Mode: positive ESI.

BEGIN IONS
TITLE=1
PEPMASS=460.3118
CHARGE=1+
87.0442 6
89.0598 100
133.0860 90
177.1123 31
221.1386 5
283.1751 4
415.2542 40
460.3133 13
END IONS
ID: [M+NH4]+ of C20H42O10; best candidate, uncertain: PEG-10EO, CCOCCOCCOCCOCCOCCOCCOCCOCCOCCO. It comes off at 3.9 min.
Peak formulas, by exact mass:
- 87.0442 = C4H7O2+
- 89.0598 = C4H9O2+
- 133.0860 = C6H13O3+
- 177.1123 = C8H17O4+
- 221.1386 = C10H21O5+
- 283.1751 = C12H27O7+
- 415.2542 = C18H39O10+ loss of C2H7N
- 460.3133 = C20H46NO10+ precursor
Candidates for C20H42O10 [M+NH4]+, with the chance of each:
- PEG-10EO, CCOCCOCCOCCOCCOCCOCCOCCOCCOCCO, p=0.54
- not listed, p=0.46

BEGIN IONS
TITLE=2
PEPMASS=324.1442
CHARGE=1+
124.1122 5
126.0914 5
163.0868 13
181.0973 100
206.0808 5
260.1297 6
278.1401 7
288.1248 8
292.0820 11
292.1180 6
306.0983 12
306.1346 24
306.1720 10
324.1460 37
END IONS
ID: Composition C16H22NO6+; not identified further. This scan alone may not settle the call. It comes off at 4.2 min.

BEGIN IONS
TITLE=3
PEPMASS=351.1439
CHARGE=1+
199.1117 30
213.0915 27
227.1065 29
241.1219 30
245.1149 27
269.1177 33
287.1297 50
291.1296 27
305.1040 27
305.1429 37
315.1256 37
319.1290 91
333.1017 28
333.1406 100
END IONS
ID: Ion C18H23O7+, likely [M+H]+ of C18H22O7; structure open. It comes off at 3.9 min.

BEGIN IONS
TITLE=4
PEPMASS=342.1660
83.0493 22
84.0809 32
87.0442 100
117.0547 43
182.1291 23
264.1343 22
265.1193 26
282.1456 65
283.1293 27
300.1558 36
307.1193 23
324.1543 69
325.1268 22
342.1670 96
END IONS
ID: Tentative composition C15H24N3O6+. It comes off at 4.1 min.
Peak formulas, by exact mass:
- 83.0493 = C5H7O+
- 84.0809 = C5H10N+
- 87.0442 = C4H7O2+
- 117.0547 = C5H9O3+
- 182.1291 = C9H16N3O+
- 264.1343 = C13H18N3O3+ loss of C2H6O3
- 265.1193 = C13H17N2O4+ loss of C2H7NO2
- 282.1456 = C13H20N3O4+ loss of C2H4O2
- 283.1293 = C13H19N2O5+ loss of C2H5NO
- 300.1558 = C13H22N3O5+ loss of C2H2O
- 342.1670 = C15H24N3O6+ precursor

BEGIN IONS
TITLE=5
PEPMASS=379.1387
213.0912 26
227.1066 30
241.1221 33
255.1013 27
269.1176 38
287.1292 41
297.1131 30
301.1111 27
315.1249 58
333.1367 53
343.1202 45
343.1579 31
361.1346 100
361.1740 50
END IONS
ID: Tentative composition C19H23O8+. Possibly formed in the source. It comes off at 3.9 min.

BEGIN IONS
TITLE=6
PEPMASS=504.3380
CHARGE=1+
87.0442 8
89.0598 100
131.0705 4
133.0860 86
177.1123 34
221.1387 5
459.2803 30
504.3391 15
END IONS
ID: [M+NH4]+ of C22H46O11; best candidate, uncertain: CCOCCOCCOCCOCCOCCOCCOCCOCCOCCOCCO. It comes off at 4.1 min.
Peak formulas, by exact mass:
- 87.0442 = C4H7O2+
- 89.0598 = C4H9O2+
- 131.0705 = C6H11O3+
- 133.0860 = C6H13O3+
- 177.1123 = C8H17O4+
- 221.1387 = C10H21O5+
- 459.2803 = C20H43O11+ loss of C2H7N
- 504.3391 = C22H50NO11+ precursor
Candidates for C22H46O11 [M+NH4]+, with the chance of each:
- CCOCCOCCOCCOCCOCCOCCOCCOCCOCCOCCO, p=0.64
- OCCOCCOCCOCCOCCCCOCCOCCOCCOCCOCCO, p=0.03
- not listed, p=0.33

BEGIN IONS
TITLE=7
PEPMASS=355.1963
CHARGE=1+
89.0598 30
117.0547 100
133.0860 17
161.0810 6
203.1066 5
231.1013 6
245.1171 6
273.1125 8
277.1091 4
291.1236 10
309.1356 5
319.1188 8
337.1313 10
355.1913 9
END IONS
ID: [M+H]+ of C15H30O9; a weak lead is COC(=O)COCCOCCOCCOCCOCCOCCO or something close to it. Likely class: Carboxylic acids and derivatives. It comes off at 4.1 min.
Peak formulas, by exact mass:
- 89.0598 = C4H9O2+
- 117.0547 = C5H9O3+
- 133.0860 = C6H13O3+
- 161.0810 = C7H13O4+
Candidates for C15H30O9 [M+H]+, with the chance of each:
- COC(=O)COCCOCCOCCOCCOCCOCCO, p=0.27
- not listed, p=0.73

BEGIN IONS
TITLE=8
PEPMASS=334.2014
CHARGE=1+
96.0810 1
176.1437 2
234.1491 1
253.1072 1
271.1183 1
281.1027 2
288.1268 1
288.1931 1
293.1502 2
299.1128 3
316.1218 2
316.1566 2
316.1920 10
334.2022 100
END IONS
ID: Ion C19H28NO4+, likely [M+H]+ of C19H27NO4; structure open. It comes off at 4.0 min.

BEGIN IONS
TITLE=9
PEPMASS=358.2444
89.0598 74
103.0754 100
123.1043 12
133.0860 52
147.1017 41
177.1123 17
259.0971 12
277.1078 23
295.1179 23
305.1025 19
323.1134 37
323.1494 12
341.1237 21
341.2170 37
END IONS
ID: [M+NH4]+ of C15H32O8; a weak lead is COCCOCCOCCOCCOCCOCCOCCO or something close to it. Likely class: Organooxygen compounds. It comes off at 4.0 min.
Peak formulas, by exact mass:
- 89.0598 = C4H9O2+
- 103.0754 = C5H11O2+
- 133.0860 = C6H13O3+
- 147.1017 = C7H15O3+
- 177.1123 = C8H17O4+
- 341.2170 = C15H33O8+ loss of NH3
Candidates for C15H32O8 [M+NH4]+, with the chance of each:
- COCCOCCOCCOCCOCCOCCOCCO, p=0.40
- not listed, p=0.60

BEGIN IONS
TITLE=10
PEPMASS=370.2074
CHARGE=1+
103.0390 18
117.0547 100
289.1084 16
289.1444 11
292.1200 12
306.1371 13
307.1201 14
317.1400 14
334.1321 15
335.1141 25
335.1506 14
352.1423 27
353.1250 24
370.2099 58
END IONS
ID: By mass alone: 117.0547 C5H9O3+, 103.0390 C4H7O3+. It comes off at 3.9 min.

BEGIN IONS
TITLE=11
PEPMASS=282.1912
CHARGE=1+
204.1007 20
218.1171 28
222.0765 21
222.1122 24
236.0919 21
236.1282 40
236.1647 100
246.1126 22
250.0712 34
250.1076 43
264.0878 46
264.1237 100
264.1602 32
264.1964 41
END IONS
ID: Composition C12H28NO6+; not identified further. This scan alone may not settle the call. It comes off at 3.9 min.

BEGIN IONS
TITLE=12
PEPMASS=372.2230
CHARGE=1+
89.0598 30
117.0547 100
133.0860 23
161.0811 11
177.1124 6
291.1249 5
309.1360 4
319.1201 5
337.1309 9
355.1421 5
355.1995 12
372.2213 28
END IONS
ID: [M+NH4]+ of C15H30O9; a weak lead is COC(=O)COCCOCCOCCOCCOCCOCCO or something close to it. It comes off at 4.1 min.
Peak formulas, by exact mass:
- 89.0598 = C4H9O2+
- 117.0547 = C5H9O3+
- 133.0860 = C6H13O3+
- 161.0811 = C7H13O4+
- 177.1124 = C8H17O4+
- 372.2213 = C15H34NO9+ precursor
Candidates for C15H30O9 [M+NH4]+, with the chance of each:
- COC(=O)COCCOCCOCCOCCOCCOCCO, p=0.17
- O=C(O)CCOCCOCCOCCOCCOCCOCCO, p=0.04
- not listed, p=0.79

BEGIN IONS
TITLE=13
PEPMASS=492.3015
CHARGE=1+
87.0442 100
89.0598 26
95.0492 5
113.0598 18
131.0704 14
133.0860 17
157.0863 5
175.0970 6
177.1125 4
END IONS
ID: [M+NH4]+ of C20H42O12; a weak lead is OCCOCCOCCOCCOCCOOCCOCCOCCOCCOCCO or something close to it. Likely class: Organooxygen compounds. It comes off at 3.8 min.
Peak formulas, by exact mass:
- 87.0442 = C4H7O2+
- 89.0598 = C4H9O2+
- 95.0492 = C6H7O+
- 113.0598 = C6H9O2+
- 131.0704 = C6H11O3+
- 133.0860 = C6H13O3+
- 157.0863 = C8H13O3+
- 175.0970 = C8H15O4+
- 177.1125 = C8H17O4+
Candidates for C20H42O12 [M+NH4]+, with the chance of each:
- OCCOCCOCCOCCOCCOOCCOCCOCCOCCOCCO, p=0.20
- not listed, p=0.80

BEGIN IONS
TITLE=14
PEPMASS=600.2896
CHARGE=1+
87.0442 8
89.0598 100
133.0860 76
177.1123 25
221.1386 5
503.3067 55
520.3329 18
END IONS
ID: [M+NH4]+ of C22H46O15S; best candidate, uncertain: O=S(=O)(O)OCCOCCOCCOCCOCCOCCOCCOCCOCCOCCOCCO. It comes off at 3.9 min.
Peak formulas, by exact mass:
- 87.0442 = C4H7O2+
- 89.0598 = C4H9O2+
- 133.0860 = C6H13O3+
- 177.1123 = C8H17O4+
- 221.1386 = C10H21O5+
- 503.3067 = C22H47O12+ loss of H3NO3S
Candidates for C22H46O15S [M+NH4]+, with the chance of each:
- O=S(=O)(O)OCCOCCOCCOCCOCCOCCOCCOCCOCCOCCOCCO, p=0.67
- not listed, p=0.33

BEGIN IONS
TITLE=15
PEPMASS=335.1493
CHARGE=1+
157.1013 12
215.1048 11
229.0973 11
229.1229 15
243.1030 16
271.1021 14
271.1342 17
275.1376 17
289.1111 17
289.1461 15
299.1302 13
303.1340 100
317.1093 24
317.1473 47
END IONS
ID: Ion C18H23O6+, likely [M+H]+ of C18H22O6; structure open. It comes off at 4.0 min.

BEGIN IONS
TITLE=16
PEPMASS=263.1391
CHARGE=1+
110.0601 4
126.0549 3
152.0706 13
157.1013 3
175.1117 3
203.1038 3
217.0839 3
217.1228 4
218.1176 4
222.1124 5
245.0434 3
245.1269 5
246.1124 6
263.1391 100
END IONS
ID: Composition C14H19N2O3+; not identified further. This scan alone may not settle the call. It comes off at 4.1 min.
Peak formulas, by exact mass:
- 110.0601 = C6H8NO+
- 126.0549 = C6H8NO2+
- 152.0706 = C8H10NO2+
- 157.1013 = C12H13+
- 175.1117 = C12H15O+ loss of C2H4N2O2
- 218.1176 = C13H16NO2+ loss of CH3NO
- 222.1124 = C12H16NO3+ loss of C2H3N
- 246.1124 = C14H16NO3+ loss of NH3
- 263.1391 = C14H19N2O3+ precursor

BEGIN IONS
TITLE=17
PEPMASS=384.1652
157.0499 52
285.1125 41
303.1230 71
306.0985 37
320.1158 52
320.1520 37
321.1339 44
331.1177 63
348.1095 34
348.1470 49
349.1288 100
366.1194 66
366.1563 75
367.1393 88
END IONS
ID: Losses from the precursor: NH3 to 367.1393, H2O + NH3 to 349.1288. By mass alone: 157.0499 C7H9O4+. It comes off at 3.9 min.

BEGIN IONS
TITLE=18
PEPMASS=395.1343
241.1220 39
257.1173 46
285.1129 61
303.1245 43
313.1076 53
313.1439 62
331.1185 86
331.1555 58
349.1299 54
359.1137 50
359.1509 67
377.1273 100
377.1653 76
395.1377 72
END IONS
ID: Ion C19H23O9+, likely [M+H]+ of C19H22O9; structure open. It comes off at 4.2 min.
Peak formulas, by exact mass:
- 241.1220 = C16H17O2+
- 257.1173 = C16H17O3+
- 285.1129 = C17H17O4+
- 313.1076 = C18H17O5+ loss of CH6O4
- 331.1185 = C18H19O6+ loss of CH2O2 + H2O
- 359.1137 = C19H19O7+ loss of 2 H2O
- 395.1377 = C19H23O9+ precursor

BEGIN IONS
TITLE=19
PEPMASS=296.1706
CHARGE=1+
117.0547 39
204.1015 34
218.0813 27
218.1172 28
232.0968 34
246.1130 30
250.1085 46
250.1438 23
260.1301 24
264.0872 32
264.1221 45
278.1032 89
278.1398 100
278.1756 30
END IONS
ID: Composition C12H26NO7+; not identified further. This scan alone may not settle the call. It comes off at 4.0 min.

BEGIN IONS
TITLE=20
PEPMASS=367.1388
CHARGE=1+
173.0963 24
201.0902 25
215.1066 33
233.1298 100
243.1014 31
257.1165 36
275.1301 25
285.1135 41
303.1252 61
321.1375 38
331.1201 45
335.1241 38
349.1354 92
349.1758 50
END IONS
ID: Ion C18H23O8+, likely [M+H]+ of C18H22O8; structure open. It comes off at 3.9 min.

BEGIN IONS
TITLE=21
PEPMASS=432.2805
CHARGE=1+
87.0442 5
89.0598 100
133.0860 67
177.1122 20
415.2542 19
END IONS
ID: [M+NH4]+ of C18H38O10, probably Nonaethylene glycol, OCCOCCOCCOCCOCCOCCOCCOCCOCCO. It comes off at 3.9 min.
Peak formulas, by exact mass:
- 87.0442 = C4H7O2+
- 89.0598 = C4H9O2+
- 133.0860 = C6H13O3+
- 177.1122 = C8H17O4+
- 415.2542 = C18H39O10+ loss of NH3
Candidates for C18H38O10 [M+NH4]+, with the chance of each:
- Nonaethylene glycol, OCCOCCOCCOCCOCCOCCOCCOCCOCCO, p=0.72
- not listed, p=0.28

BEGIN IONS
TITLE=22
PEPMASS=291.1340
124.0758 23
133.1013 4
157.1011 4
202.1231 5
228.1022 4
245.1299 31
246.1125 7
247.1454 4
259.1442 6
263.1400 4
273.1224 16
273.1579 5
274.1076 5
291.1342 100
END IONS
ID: Composition C15H19N2O4+; not identified further. It comes off at 3.9 min.
Peak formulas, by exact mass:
- 124.0758 = C7H10NO+
- 133.1013 = C10H13+
- 157.1011 = C12H13+
- 202.1231 = C13H16NO+ loss of C2H3NO3
- 228.1022 = C14H14NO2+ loss of CH5NO2
- 246.1125 = C14H16NO3+ loss of CH3NO
- 263.1400 = C14H19N2O3+ loss of CO
- 274.1076 = C15H16NO4+ loss of NH3
- 291.1342 = C15H19N2O4+ precursor

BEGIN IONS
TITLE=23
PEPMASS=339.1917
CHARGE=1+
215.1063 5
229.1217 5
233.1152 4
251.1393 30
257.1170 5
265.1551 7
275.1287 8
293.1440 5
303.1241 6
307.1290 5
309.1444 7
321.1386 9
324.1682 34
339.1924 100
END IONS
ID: Tentative composition C17H27N2O5+. This scan alone may not settle the call. It comes off at 4.2 min.
Peak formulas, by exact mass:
- 215.1063 = C14H15O2+
- 229.1217 = C15H17O2+
- 251.1393 = C13H19N2O3+ loss of C4H8O2
- 257.1170 = C16H17O3+ loss of CH10N2O2
- 265.1551 = C14H21N2O3+ loss of C3H6O2
- 275.1287 = C16H19O4+ loss of CH8N2O
- 309.1444 = C15H21N2O5+ loss of C2H6
- 324.1682 = C16H24N2O5+•
- 339.1924 = C17H27N2O5+ precursor

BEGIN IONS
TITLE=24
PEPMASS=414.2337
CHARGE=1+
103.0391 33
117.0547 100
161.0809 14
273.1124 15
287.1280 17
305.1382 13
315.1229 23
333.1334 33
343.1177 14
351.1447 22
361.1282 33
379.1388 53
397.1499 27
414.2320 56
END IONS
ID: Composition C17H36NO10+; not identified further. This scan alone may not settle the call. Some main peaks are unassigned, so the spectrum may be mixed. It comes off at 4.2 min.

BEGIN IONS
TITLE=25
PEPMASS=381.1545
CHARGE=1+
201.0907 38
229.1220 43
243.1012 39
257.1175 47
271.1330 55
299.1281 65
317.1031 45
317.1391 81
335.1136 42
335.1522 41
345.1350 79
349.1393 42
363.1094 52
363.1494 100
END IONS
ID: Ion C19H25O8+, likely [M+H]+ of C19H24O8; structure open. It comes off at 4.1 min.
Peak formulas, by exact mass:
- 201.0907 = C13H13O2+
- 229.1220 = C15H17O2+
- 243.1012 = C15H15O3+
- 257.1175 = C16H17O3+
- 271.1330 = C17H19O3+
- 299.1281 = C18H19O4+ loss of CH6O4
- 317.1031 = C17H17O6+ loss of C2H8O2
- 317.1391 = C18H21O5+ loss of CH2O2 + H2O
- 335.1136 = C17H19O7+ loss of C2H6O

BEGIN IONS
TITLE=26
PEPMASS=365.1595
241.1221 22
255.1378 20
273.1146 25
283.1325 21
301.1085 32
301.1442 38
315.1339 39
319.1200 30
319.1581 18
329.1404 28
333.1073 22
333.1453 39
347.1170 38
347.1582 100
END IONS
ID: Ion C19H25O7+, likely [M+H]+ of C19H24O7; structure open. It comes off at 4.2 min.

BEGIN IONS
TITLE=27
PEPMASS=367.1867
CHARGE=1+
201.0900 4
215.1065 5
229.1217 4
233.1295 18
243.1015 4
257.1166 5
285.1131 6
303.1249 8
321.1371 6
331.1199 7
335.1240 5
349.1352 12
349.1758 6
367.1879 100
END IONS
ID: Tentative composition C18H27N2O6+. This spectrum alone may not be enough to confirm it. It comes off at 3.9 min.
Peak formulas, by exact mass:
- 215.1065 = C14H15O2+
- 229.1217 = C15H17O2+
- 233.1295 = C13H17N2O2+
- 243.1015 = C15H15O3+
- 257.1166 = C16H17O3+
- 285.1131 = C17H17O4+ loss of CH10N2O2
- 349.1758 = C18H25N2O5+ loss of H2O
- 367.1879 = C18H27N2O6+ precursor

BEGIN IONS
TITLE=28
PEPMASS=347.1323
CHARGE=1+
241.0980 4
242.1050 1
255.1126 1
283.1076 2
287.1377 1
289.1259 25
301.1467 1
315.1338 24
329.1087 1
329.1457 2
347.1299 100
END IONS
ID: Tentative composition C13H24NaO9+. Another ion of the same compound would help confirm this. It comes off at 3.9 min.

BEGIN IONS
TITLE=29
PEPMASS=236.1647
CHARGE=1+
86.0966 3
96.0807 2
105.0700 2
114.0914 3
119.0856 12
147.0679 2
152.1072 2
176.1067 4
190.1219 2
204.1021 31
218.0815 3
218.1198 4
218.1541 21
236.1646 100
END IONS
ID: Composition C14H22NO2+; not identified further. It comes off at 4.0 min.
Peak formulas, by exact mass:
- 86.0966 = C5H12N+
- 96.0807 = C6H10N+
- 105.0700 = C8H9+
- 114.0914 = C6H12NO+
- 119.0856 = C9H11+
- 152.1072 = C9H14NO+ loss of C5H8O
- 176.1067 = C11H14NO+ loss of C3H8O
- 190.1219 = C12H16NO+ loss of C2H6O
- 218.1541 = C14H20NO+ loss of H2O
- 236.1646 = C14H22NO2+ precursor

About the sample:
Source given for the study: environmental samples
MS platform: Q Exactive
Preparation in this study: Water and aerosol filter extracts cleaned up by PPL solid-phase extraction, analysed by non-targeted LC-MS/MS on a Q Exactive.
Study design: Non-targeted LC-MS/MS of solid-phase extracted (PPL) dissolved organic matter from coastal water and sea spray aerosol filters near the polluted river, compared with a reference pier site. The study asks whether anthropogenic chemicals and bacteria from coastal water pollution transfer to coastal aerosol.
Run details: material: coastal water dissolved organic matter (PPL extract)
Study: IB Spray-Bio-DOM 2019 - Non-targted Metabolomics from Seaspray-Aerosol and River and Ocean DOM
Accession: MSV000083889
